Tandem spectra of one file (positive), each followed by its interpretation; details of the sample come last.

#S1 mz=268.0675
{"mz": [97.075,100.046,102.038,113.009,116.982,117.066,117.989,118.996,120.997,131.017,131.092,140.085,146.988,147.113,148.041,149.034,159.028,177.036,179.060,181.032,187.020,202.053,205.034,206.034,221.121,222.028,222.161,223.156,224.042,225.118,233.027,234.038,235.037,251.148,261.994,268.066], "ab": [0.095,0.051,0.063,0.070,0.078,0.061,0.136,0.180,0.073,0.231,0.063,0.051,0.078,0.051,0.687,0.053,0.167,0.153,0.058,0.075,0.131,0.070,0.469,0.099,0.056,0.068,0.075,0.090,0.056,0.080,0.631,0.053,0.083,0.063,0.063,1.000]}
Tentative composition C9H18NO4S2+. This scan alone may not settle the call. RT 2.7 min.

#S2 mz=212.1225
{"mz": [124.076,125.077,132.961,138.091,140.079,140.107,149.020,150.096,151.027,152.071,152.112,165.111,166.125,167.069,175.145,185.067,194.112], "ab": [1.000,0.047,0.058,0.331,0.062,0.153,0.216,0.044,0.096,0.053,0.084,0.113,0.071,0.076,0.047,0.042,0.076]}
Not annotated. RT 2.9 min.

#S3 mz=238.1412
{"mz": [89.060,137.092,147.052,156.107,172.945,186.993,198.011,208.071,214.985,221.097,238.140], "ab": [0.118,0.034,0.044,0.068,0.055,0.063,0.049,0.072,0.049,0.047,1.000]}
Composition C11H21NNaO3+; not identified further. Another ion of the same compound would help confirm this. RT 2.9 min.

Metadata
Sample origin: Homo sapiens
Acquired on: maXis impact HD
Study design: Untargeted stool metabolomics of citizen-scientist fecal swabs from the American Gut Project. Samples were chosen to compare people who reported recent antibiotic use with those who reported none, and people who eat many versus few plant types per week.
Extract: 90% ethanol-water
Material: stool (fecal swab)
Method: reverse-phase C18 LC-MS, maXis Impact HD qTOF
Project: American Gut Phase 1 - Metabolomics
